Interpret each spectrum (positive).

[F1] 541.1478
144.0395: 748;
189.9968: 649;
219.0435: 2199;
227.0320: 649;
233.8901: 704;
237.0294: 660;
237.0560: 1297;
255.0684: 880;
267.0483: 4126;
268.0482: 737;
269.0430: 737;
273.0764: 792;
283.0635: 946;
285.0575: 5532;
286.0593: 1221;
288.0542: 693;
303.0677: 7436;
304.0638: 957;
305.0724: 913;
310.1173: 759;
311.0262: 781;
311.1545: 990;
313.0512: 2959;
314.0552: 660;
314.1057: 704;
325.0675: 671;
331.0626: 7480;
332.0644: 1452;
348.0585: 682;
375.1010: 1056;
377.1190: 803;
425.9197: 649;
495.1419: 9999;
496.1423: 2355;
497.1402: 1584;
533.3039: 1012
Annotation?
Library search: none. Tentative formulas, best first: C26H25N2O11+ (97% of fragment height). Neutral losses: CH2O2 to 495.1419. tR 2.6 min.

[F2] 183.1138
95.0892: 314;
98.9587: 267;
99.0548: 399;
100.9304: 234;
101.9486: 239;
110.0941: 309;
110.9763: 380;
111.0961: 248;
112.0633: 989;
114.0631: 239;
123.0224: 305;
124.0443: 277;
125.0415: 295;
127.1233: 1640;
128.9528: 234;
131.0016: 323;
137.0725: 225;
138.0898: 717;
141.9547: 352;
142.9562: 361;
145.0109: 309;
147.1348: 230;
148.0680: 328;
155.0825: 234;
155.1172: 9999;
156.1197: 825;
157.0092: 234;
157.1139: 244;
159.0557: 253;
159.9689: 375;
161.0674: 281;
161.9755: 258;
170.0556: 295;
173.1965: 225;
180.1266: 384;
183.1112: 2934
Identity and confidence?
Composition C9H15N2O2+; not identified further. A better scan would help confirm this. tR 2.9 min.
Peaks:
m/z 127.1233 C7H15N2+ loss of C2O2
m/z 138.0898 C8H12NO+ loss of CH3NO
m/z 155.1172 C8H15N2O+ loss of CO
m/z 183.1112 C9H15N2O2+ precursor

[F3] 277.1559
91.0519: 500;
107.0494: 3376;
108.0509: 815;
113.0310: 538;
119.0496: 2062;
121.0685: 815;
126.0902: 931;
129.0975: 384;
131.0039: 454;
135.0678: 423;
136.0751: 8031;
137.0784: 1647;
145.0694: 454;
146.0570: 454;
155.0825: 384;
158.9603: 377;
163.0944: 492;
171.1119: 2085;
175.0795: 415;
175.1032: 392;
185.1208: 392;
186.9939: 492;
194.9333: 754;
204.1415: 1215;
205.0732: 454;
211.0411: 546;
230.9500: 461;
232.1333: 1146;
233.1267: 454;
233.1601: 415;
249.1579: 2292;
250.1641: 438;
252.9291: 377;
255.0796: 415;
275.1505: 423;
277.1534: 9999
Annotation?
[M+H]+ of C15H20N2O3; a weak lead is Cyclo(Tyr-Leu), CC(C)CC1NC(=O)C(Cc2ccc(O)cc2)NC1=O or something close to it. Likely class: Carboxylic acids and derivatives. tR 3.1 min.
Peaks:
m/z 91.0519 C2H7N2O2+
m/z 107.0494 C7H7O+
m/z 119.0496 C8H7O+
m/z 126.0902 C7H12NO+
m/z 136.0751 C8H10NO+
m/z 155.0825 C7H11N2O2+
m/z 171.1119 C8H15N2O2+
m/z 232.1333 C14H18NO2+ loss of CH3NO
m/z 233.1267 C13H17N2O2+ loss of C2H4O
m/z 249.1579 C14H21N2O2+ loss of CO
Ranked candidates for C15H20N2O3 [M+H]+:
Cyclo(Tyr-Leu), CC(C)CC1NC(=O)C(Cc2ccc(O)cc2)NC1=O (56%)
CCC(C)C1NC(=O)C(Cc2ccc(O)cc2)NC1=O (16%)
none of these (28%)

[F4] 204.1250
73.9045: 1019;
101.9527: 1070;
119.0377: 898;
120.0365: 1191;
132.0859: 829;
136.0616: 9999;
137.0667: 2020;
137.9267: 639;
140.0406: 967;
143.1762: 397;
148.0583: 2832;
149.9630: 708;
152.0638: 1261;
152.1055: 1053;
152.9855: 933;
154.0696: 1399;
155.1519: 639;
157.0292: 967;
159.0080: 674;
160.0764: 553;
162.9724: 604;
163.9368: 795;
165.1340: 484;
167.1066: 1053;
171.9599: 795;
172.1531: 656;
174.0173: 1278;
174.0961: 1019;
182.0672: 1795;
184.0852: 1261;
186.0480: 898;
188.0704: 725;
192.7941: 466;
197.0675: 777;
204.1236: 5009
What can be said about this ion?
Tentative composition C10H14N5+. tR 3.1 min.

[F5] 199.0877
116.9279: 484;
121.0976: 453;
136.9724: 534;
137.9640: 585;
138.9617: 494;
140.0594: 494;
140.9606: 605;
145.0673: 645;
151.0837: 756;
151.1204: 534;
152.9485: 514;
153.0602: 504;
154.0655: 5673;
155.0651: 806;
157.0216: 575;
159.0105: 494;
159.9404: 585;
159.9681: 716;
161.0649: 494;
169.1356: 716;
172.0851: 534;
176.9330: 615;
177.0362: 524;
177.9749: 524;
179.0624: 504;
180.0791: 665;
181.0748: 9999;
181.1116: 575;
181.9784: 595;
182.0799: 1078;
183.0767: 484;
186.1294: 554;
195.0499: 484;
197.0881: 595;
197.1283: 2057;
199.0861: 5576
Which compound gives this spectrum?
Likely formula C12H10N2O ([M+H]+, ion C12H11N2O+). tR 3.0 min.
Peaks:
m/z 154.0655 C11H8N+ loss of CH3NO
m/z 181.0748 C12H9N2+ loss of H2O
m/z 199.0861 C12H11N2O+ precursor

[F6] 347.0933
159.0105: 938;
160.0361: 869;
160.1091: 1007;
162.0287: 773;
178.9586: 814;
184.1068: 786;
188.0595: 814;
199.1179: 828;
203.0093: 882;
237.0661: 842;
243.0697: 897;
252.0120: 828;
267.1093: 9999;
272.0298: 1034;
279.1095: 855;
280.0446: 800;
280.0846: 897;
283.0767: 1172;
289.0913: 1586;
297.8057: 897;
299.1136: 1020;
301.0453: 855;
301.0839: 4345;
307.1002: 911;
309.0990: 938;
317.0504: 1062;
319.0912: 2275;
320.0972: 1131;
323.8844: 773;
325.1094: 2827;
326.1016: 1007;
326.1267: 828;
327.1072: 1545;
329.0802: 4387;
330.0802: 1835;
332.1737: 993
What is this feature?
Tentative composition C21H15O5+. A better scan would help confirm this. Much of the strong signal is not assigned to this ion. tR 3.6 min.

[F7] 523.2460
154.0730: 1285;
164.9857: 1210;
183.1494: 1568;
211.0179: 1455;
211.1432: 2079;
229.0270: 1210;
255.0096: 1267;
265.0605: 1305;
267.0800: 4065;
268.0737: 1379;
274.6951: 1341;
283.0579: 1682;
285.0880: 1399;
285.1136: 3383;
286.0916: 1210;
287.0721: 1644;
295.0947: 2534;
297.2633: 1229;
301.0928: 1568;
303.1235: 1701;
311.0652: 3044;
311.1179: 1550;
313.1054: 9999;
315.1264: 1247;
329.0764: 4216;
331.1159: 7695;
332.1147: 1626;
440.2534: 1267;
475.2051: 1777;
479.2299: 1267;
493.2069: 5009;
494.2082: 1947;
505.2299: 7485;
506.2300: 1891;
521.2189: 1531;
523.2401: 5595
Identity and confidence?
Tentative composition C29H35N2O7+. tR 3.1 min.
Peaks:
m/z 183.1494 C10H19N2O+
m/z 211.1432 C11H19N2O2+
m/z 265.0605 C15H9N2O3+
m/z 267.0800 C20H11O+
m/z 268.0737 C19H10NO+
m/z 285.1136 C17H17O4+
m/z 286.0916 C12H16NO7+
m/z 303.1235 C17H19O5+
m/z 311.0652 C16H11N2O5+
m/z 329.0764 C16H13N2O6+
m/z 331.1159 C18H19O6+
m/z 505.2299 C29H33N2O6+ loss of H2O
m/z 523.2401 C29H35N2O7+ precursor

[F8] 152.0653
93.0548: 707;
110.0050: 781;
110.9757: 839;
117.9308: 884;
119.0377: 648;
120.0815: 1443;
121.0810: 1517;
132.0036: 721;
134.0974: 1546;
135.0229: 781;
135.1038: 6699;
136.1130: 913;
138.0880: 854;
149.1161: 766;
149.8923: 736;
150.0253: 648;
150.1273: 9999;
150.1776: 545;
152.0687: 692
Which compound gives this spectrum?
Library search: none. No confident formula. tR 3.4 min.

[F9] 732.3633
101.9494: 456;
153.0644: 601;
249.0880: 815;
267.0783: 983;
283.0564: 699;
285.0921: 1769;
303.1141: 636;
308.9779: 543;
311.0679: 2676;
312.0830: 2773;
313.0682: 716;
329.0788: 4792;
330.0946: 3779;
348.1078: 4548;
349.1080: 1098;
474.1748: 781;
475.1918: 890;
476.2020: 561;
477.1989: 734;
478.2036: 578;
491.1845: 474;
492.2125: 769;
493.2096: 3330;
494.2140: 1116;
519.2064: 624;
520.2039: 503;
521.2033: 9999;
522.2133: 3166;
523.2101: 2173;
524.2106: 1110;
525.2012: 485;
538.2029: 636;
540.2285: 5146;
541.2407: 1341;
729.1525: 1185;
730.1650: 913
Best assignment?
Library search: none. Tentative formulas, best first: C38H54NO13+ (93% of fragment height). tR 3.3 min.

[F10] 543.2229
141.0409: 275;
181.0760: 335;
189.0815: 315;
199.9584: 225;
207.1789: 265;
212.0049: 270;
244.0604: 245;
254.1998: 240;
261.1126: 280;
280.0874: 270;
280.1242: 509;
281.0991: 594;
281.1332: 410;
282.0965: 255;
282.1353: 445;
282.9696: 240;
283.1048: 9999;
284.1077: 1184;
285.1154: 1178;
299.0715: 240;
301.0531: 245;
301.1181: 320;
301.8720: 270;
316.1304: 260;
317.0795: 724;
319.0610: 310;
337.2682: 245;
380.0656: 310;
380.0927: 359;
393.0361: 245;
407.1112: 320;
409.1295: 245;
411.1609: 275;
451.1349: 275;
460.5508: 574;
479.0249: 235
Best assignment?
Composition C28H32N4NaO6+; not identified further. A better scan would help confirm this. tR 3.0 min.

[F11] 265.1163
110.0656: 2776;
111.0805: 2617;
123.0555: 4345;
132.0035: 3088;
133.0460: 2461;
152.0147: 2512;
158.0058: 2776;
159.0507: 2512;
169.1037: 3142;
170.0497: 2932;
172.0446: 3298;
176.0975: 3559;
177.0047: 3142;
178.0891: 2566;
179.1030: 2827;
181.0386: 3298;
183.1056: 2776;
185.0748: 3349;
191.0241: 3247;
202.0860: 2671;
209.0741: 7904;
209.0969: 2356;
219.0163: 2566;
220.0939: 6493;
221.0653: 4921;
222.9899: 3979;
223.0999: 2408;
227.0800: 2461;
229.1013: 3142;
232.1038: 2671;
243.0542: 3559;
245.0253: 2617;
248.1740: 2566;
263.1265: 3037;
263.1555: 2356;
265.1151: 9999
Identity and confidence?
Tentative composition C11H18N2NaO4+. Another ion of the same compound would help confirm this. Much of the strong signal is not assigned to this ion. tR 2.9 min.

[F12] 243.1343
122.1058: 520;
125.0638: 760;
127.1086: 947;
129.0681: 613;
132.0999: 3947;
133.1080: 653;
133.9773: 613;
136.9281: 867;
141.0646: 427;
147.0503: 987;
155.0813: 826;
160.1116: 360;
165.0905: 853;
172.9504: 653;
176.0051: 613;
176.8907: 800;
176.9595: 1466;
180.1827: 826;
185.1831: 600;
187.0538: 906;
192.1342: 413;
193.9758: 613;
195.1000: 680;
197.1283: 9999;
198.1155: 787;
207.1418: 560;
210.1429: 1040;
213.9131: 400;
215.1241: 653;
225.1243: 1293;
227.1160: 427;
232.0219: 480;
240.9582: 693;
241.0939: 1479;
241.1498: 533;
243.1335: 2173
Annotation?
Likely formula C11H18N2O4 ([M+H]+, ion C11H19N2O4+). Likely class: Carboxylic acids and derivatives. tR 2.9 min.
Peaks:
m/z 129.0681 C10H9+
m/z 132.0999 C6H14NO2+
m/z 141.0646 C6H9N2O2+
m/z 155.0813 C7H11N2O2+ loss of C4H8O2
m/z 165.0905 C10H13O2+ loss of CH6N2O2
m/z 197.1283 C10H17N2O2+ loss of CH2O2
m/z 225.1243 C11H17N2O3+ loss of H2O
m/z 243.1335 C11H19N2O4+ precursor
Ranked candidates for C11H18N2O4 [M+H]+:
Pyroglutamylleucine, CC(C)CC(NC(=O)C1CCC(=O)N1)C(=O)O (34%)
PyroglutamylIsoleucine, CCC(C)C(NC(=O)C1CCC(=O)N1)C(=O)O (12%)
none of these (54%)

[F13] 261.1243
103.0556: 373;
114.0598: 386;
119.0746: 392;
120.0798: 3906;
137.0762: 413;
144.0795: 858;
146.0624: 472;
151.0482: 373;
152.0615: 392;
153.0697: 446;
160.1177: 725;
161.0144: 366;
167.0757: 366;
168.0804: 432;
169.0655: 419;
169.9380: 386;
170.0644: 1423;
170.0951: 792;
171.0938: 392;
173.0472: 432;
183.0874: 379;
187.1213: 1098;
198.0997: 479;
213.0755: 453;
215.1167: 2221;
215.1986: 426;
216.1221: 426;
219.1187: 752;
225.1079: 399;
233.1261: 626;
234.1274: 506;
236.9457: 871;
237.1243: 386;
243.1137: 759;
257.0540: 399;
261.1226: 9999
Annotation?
Tentative composition C14H17N2O3+. tR 2.8 min.
Peaks:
m/z 103.0556 C8H7+
m/z 120.0798 C8H10N+
m/z 144.0795 C10H10N+
m/z 151.0482 C7H7N2O2+
m/z 153.0697 C12H9+
m/z 168.0804 C12H10N+ loss of C2H7NO3
m/z 169.0655 C12H9O+ loss of C2H8N2O2
m/z 170.0951 C12H12N+ loss of C2H5NO3
m/z 187.1213 C12H15N2+ loss of C2H2O3
m/z 215.1167 C13H15N2O+ loss of CH2O2
m/z 233.1261 C13H17N2O2+ loss of CO
m/z 243.1137 C14H15N2O2+ loss of H2O
m/z 261.1226 C14H17N2O3+ precursor

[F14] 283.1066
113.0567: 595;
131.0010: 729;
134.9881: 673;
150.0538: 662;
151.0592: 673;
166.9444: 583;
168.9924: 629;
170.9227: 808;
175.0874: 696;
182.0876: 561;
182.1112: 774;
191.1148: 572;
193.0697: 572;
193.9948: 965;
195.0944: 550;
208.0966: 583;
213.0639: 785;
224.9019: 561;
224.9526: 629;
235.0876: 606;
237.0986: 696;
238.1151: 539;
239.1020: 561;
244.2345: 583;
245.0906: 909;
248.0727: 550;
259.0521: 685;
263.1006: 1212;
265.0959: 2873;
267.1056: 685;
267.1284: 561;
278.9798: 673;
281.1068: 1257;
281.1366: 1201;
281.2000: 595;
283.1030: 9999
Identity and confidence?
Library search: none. No confident formula. Neutral losses: H2O to 265.0959, HF to 263.1006, CH2O2 to 237.0986. tR 3.0 min.

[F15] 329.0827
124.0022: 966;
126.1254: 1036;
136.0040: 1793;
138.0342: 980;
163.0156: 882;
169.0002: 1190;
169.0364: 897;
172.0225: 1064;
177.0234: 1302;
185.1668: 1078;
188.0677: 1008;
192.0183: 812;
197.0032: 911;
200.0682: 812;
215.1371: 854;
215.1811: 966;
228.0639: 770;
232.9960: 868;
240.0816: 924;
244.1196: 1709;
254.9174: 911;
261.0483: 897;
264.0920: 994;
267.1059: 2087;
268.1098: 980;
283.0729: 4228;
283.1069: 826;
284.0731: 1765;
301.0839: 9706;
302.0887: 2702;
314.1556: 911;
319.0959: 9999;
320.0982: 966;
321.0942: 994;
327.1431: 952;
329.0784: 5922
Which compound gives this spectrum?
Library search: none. No confident formula. Neutral losses: CO to 301.0839, CH2O2 to 283.0729. tR 3.6 min.

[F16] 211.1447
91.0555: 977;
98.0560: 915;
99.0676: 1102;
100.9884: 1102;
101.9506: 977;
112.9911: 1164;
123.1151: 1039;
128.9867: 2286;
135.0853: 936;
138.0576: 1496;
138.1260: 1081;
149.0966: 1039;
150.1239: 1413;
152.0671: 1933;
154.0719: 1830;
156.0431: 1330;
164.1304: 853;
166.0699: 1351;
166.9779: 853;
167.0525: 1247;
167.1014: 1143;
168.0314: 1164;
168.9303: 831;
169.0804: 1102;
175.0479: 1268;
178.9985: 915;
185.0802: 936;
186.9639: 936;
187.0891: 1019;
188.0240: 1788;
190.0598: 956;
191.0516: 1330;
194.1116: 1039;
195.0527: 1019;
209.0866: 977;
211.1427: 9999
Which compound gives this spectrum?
Tentative composition C11H19N2O2+. A better scan would help confirm this. Much of the strong signal is not assigned to this ion. tR 3.6 min.

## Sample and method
Source given for the study: mixed oral bacterial isolates
MS platform: maXis
Sample: material: biofilm extract
Data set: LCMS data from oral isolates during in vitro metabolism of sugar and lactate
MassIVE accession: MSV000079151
